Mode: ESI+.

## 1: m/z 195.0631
[56.9652,9],[58.0656,12],[73.0288,16] [C3H5O2+],[89.0598,98] [C4H9O2+],[93.0698,19] [C7H9+],[95.0493,16] [C6H7O+],[107.0492,16] [C7H7O+],[107.0855,23],[109.0647,9] [C7H9O+],[121.1011,9],[126.9719,9],[131.0856,10],[131.9509,8],[133.0862,25],[135.0442,46] [C8H7O2+],[135.0804,22],[137.0603,12] [C8H9O2+],[138.0658,13],[149.0602,10],[149.0961,28],[149.9616,16],[153.0910,12],[170.9728,10],[172.9525,11],[172.9776,16],[177.0907,20],[181.0730,8],[195.0629,100] [C8H12NaO4+ (precursor)]
Call: Ion formula probably C8H12NaO4+. This scan alone may not settle the call. Confidence 0.77. Observed at 1.3 min.

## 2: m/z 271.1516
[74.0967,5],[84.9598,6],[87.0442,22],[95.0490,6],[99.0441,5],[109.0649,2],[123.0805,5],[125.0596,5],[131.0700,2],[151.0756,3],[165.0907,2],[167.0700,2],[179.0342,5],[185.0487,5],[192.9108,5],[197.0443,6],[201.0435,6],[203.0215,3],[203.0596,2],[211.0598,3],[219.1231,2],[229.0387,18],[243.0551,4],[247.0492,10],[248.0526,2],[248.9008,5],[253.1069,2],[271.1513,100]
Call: Ion formula probably C12H24NaO5+. Observed at 1.4 min.

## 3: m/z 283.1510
[73.0287,1] [C3H5O2+],[84.9595,1],[87.0441,1] [C4H7O2+],[89.0598,9] [C4H9O2+],[95.0492,1] [C6H7O+],[99.0440,1] [C5H7O2+],[125.0597,1] [C7H9O2+],[133.0858,4] [C6H13O3+],[163.0755,1] [C10H11O2+],[177.1124,1] [C8H17O4+],[183.0990,2] [C8H16NaO3+],[197.0483,2],[209.0788,1] [C9H14NaO4+],[215.0589,3],[221.1150,1] [C11H18NaO3+],[223.0942,8] [C10H16NaO4+],[225.1102,3] [C10H18NaO4+],[233.0702,1],[239.1485,3],[243.0526,2],[265.1045,2],[265.1413,2] [C13H22NaO4+],[283.1512,100] [C13H24NaO5+ (precursor)]
Call: Ion formula probably C13H24NaO5+. This scan alone may not settle the call. Confidence 0.85. Observed at 1.3 min.

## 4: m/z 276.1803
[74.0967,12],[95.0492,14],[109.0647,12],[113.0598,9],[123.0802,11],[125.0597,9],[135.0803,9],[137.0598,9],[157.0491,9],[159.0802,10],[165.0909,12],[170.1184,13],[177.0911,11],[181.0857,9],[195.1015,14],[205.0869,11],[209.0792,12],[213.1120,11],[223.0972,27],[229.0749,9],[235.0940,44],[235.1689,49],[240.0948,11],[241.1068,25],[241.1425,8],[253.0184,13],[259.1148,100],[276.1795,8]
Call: Ion formula probably C13H26NO5+. Another ion of the same compound would help confirm this. Some main peaks are unassigned, so the spectrum may be mixed. Observed at 1.3 min.

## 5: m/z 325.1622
[69.0703,3] [C5H9+],[83.0488,3] [C5H7O+],[87.0442,6] [C4H7O2+],[98.8623,2],[181.0836,4] [C8H14NaO3+],[295.2428,2],[307.1115,3],[325.1623,100] [C15H26NaO6+ (precursor)]
Call: The ion is C15H26NaO6+. This scan alone may not settle the call. Confidence 0.91. Observed at 1.2 min.

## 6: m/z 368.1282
[90.9765,5],[106.0652,65] [C7H8N+],[116.0705,4],[128.0527,16] [C6H10NS+],[130.0685,7] [C6H12NS+],[134.0604,5] [C8H8NO+],[140.0682,6],[147.0916,18] [C9H11N2+],[151.0865,15] [C8H11N2O+],[160.0428,33] [C6H10NO2S+],[174.0582,34] [C7H12NO2S+],[175.0869,33] [C10H11N2O+],[176.0905,4],[181.0835,100] [C8H11N3O2+•],[182.0869,10],[183.0990,4],[189.0701,27],[191.0854,6],[209.0779,52],[210.0814,4],[211.0940,6],[216.0853,4],[261.1063,5] [C14H17N2OS+],[278.1319,4],[279.1164,6] [C14H19N2O2S+],[307.1104,39] [C15H19N2O3S+],[308.1131,4],[324.1376,32] [C15H22N3O3S+]
Call: Likely formula C16H21N3O5S ([M+H]+, ion C16H22N3O5S+). Class: Carboxylic acids and derivatives. Confidence 0.79. Observed at 1.3 min.
Possible structures for C16H21N3O5S [M+H]+ (probability): CC1(C)SC(C(NC(=O)C(N)c2ccccc2)C(=O)O)NC1C(=O)O 0.43; CC(C)(S)C(N=CC(NC(=O)C(N)c1ccccc1)C(=O)O)C(=O)O (in silico) 0.03; none of these 0.54

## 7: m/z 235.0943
[57.0703,10] [C4H9+],[81.0700,4] [C6H9+],[84.9598,7],[95.0494,4] [C6H7O+],[97.0648,7] [C6H9O+],[99.0442,4] [C5H7O2+],[109.1012,3] [C8H13+],[135.0807,7] [C9H11O+],[137.0595,7] [C8H9O2+],[139.0752,4] [C8H11O2+],[141.0909,11] [C8H13O2+],[153.0911,22] [C9H13O2+],[155.0699,4] [C8H11O3+],[155.1069,23] [C9H15O2+],[163.0753,9] [C10H11O2+],[173.1169,7],[179.1063,10],[181.0861,28] [C10H13O3+],[181.1223,4],[183.0651,3] [C9H11O4+],[195.0631,13] [C8H12NaO4+],[199.0966,22] [C10H15O4+],[201.0755,17],[201.1118,8],[213.0429,3],[213.0608,3],[217.1061,4],[235.0940,100] [C11H16NaO4+ (precursor)]
Call: Likely formula C11H16O4 ([M+Na]+, ion C11H16NaO4+). This scan alone may not settle the call. Confidence 0.81. Observed at 1.3 min.

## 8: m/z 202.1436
[56.9654,23],[71.0495,19] [C4H7O+],[81.0700,24] [C6H9+],[83.0493,14] [C5H7O+],[93.0700,18] [C7H9+],[95.0491,27] [C6H7O+],[95.0856,24] [C7H11+],[97.0649,64] [C6H9O+],[99.0443,25] [C5H7O2+],[109.0649,32] [C7H9O+],[111.0803,20] [C7H11O+],[119.0856,22] [C9H11+],[123.0805,36] [C8H11O+],[125.0597,40] [C7H9O2+],[137.0177,35],[137.0603,21],[137.0961,24] [C9H13O+],[139.0752,17] [C8H11O2+],[141.0908,16] [C8H13O2+],[143.0705,22] [C7H11O3+],[146.0231,25],[150.0253,14],[153.0309,14],[159.0309,46],[165.0911,28],[167.1068,17] [C10H15O2+],[168.0363,100],[183.1016,15]
Call: Likely formula C10H16O3 ([M+NH4]+, ion C10H20NO3+). Confidence 0.81. Observed at 1.3 min.

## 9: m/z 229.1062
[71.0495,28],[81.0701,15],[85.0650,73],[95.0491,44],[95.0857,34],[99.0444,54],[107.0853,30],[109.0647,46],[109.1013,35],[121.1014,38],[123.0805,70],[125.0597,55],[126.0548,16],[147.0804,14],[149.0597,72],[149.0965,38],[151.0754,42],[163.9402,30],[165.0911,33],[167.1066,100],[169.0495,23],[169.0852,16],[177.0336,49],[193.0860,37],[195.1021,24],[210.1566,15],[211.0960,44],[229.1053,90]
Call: Formula candidates: C11H17O5+ (91% of fragment height). Top candidate: [M+H]+ of C11H16O5. Assuming C11H17O5+: peaks explained: 211.0960 C11H15O4+, 193.0860 C11H13O3+, 169.0852 C9H13O3+, 169.0495 C8H9O4+, 167.1066 C10H15O2+, 165.0911 C10H13O2+, 151.0754 C9H11O2+, 149.0965 C10H13O+, 149.0597 C9H9O2+, 147.0804 C10H11O+, 125.0597 C7H9O2+, 123.0805 C8H11O+, 121.1014 C9H13+, 109.1013 C8H13+, 109.0647 C7H9O+, 107.0853 C8H11+, 99.0444 C5H7O2+, 95.0857 C7H11+, 95.0491 C6H7O+, 85.0650 C5H9O+, 81.0701 C6H9+, 71.0495 C4H7O+. Precursor loses H2O to 211.0960, 2 H2O to 193.0860, C2H4O2 to 169.0852, CH2O2 + H2O to 165.0911. Observed at 1.3 min.

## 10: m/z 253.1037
[87.0441,6] [C4H7O2+],[95.0489,1],[107.0853,1],[109.0649,1],[131.0698,1],[185.0486,3],[193.0835,63] [C9H14NaO3+],[194.0870,7],[203.0593,2],[211.0278,1],[213.1103,1],[229.0384,9],[235.0944,2],[247.0484,2],[253.1045,100] [C11H18NaO5+ (precursor)]
Call: Likely formula C11H18O5 ([M+Na]+, ion C11H18NaO5+). This scan alone may not settle the call. Confidence 0.82. Observed at 1.3 min.

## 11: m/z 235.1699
[57.0705,19] [C4H9+],[71.0496,6] [C4H7O+],[84.9599,9],[95.0492,22] [C6H7O+],[97.0649,6] [C6H9O+],[99.0442,8] [C5H7O2+],[101.0600,5] [C5H9O2+],[109.0648,6] [C7H9O+],[111.0439,5] [C6H7O2+],[111.0809,6] [C7H11O+],[113.0598,7] [C6H9O2+],[119.0861,6] [C9H11+],[137.0963,7] [C9H13O+],[141.0905,15] [C8H13O2+],[153.0911,20] [C9H13O2+],[155.0705,5],[155.1066,41] [C9H15O2+],[171.0323,6],[179.1064,29] [C11H15O2+],[181.0858,7],[183.1008,7],[189.0437,9],[199.0971,21],[201.1123,17],[210.9520,6],[212.9649,7],[213.0213,5],[235.1687,100] [C15H23O2+ (precursor)]
Call: Likely formula C15H22O2 ([M+H]+, ion C15H23O2+). Confidence 0.76. Observed at 1.3 min.

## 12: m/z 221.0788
[58.0656,7],[83.0493,4] [C5H7O+],[85.0650,3] [C5H9O+],[87.0438,2] [C4H7O2+],[90.9767,24],[97.0649,9] [C6H9O+],[99.0442,12] [C5H7O2+],[111.0805,4] [C7H11O+],[119.0496,7] [C8H7O+],[121.0647,2] [C8H9O+],[124.0755,4],[125.0597,11] [C7H9O2+],[137.0594,2] [C8H9O2+],[139.0754,4] [C8H11O2+],[143.0705,13] [C7H11O3+],[161.0965,2],[163.0386,4],[167.1067,6],[175.0279,4],[175.0753,2],[178.1223,8],[179.0698,2] [C10H11O3+],[181.0840,5],[185.0811,2] [C9H13O4+],[185.1173,2],[199.0275,2],[203.0909,2],[221.0784,100] [C10H14NaO4+ (precursor)]
Call: Likely formula C10H14O4 ([M+Na]+, ion C10H14NaO4+). This scan alone may not settle the call. Confidence 0.70. Observed at 1.3 min.
Possible structures for C10H14O4 [M+Na]+ (probability): Guaifenesin, COc1ccccc1OCC(O)CO 0.14; none of these 0.86

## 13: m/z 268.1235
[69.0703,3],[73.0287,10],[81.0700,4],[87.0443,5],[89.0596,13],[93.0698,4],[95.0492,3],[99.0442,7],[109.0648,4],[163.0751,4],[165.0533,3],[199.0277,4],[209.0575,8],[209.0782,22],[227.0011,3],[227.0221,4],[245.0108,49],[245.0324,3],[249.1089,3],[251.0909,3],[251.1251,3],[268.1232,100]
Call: Ion formula probably C12H20NaO5+. The selected precursor is its M+1 isotope peak. Confidence 0.52. Observed at 1.3 min.

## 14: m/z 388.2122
[74.0966,66] [C4H12N+],[89.0601,17],[140.0681,30],[163.0754,100] [C10H11O2+],[288.9421,20],[329.0841,30]
Call: Ion formula probably C22H30NO5+. Confidence 0.64. Observed at 1.3 min.

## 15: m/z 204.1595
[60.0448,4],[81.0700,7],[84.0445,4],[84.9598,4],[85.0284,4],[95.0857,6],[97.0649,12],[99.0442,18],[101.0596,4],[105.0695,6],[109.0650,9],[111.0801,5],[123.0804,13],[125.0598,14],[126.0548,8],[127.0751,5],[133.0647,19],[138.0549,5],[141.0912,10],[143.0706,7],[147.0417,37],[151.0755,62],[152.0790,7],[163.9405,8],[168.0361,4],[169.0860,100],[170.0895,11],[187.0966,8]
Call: Ion formula probably C10H22NO3+. Some main peaks are unassigned, so the spectrum may be mixed. Observed at 1.3 min.

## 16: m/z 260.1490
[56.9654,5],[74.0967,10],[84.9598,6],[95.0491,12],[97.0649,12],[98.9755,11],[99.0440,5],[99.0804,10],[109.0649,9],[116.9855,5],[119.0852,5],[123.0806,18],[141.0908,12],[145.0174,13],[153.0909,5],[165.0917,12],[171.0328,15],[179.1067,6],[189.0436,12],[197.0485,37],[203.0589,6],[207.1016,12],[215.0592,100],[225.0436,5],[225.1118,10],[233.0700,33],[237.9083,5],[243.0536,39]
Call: Ion formula probably C12H22NO5+. This scan alone may not settle the call. Some main peaks are unassigned, so the spectrum may be mixed. Observed at 1.3 min.

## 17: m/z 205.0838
[60.0449,6],[70.0655,7],[81.0702,5] [C6H9+],[93.0700,12] [C7H9+],[95.0853,5] [C7H11+],[99.0443,23] [C5H7O2+],[109.0649,7] [C7H9O+],[111.0803,7] [C7H11O+],[123.0805,18] [C8H11O+],[125.0600,9] [C7H9O2+],[126.0548,9],[127.0753,5] [C7H11O2+],[133.0649,13] [C9H9O+],[136.0757,26],[137.0597,13] [C8H9O2+],[138.0552,8],[141.0910,9] [C8H13O2+],[147.0417,89] [C7H8NaO2+],[148.0446,6],[151.0755,54] [C9H11O2+],[152.0788,6],[153.0912,5] [C9H13O2+],[163.9403,9],[169.0861,71] [C9H13O3+],[170.0893,12],[171.1016,5],[187.0966,7],[205.0835,100] [C10H14NaO3+ (precursor)]
Call: Likely formula C10H14O3 ([M+Na]+, ion C10H14NaO3+). This scan alone may not settle the call. Confidence 0.70. Observed at 1.3 min.

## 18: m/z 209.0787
[71.0494,6] [C4H7O+],[84.9598,12],[85.0648,2] [C5H9O+],[87.0441,6] [C4H7O2+],[93.0699,3] [C7H9+],[95.0490,2] [C6H7O+],[99.0441,5] [C5H7O2+],[102.9702,2],[105.0336,4] [C7H5O+],[107.0854,3] [C8H11+],[109.0649,7] [C7H9O+],[109.1013,3],[121.1013,3],[123.0803,7] [C8H11O+],[125.9861,2],[131.0706,2] [C6H11O3+],[135.0804,3] [C9H11O+],[143.9966,4],[149.0600,3] [C9H9O2+],[149.0965,4],[151.0756,8] [C9H11O2+],[151.1118,5],[155.1068,4],[184.9689,4],[186.9650,2],[191.1070,2],[191.1430,2],[209.0785,100] [C9H14NaO4+ (precursor)]
Call: Likely formula C9H14O4 ([M+Na]+, ion C9H14NaO4+). Another ion of the same compound would help confirm this. Confidence 0.79. Observed at 1.3 min.

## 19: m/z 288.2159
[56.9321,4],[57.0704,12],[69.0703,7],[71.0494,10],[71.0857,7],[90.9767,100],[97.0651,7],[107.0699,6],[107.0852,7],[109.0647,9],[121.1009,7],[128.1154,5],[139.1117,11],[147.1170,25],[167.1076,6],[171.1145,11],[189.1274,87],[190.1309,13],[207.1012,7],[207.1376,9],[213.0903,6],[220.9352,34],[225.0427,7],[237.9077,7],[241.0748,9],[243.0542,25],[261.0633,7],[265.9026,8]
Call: Ion formula probably C15H30NO4+. This scan alone may not settle the call. Some main peaks are unassigned, so the spectrum may be mixed. Observed at 1.3 min.

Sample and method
Organism or sample type: Homo sapiens
Mass spectrometer: Q Exactive
Sample metadata: method: C18 reverse phase, positive ESI, Q Exactive; extract: ethanol-water (9:1); time: day 2; material: oral cavity swab
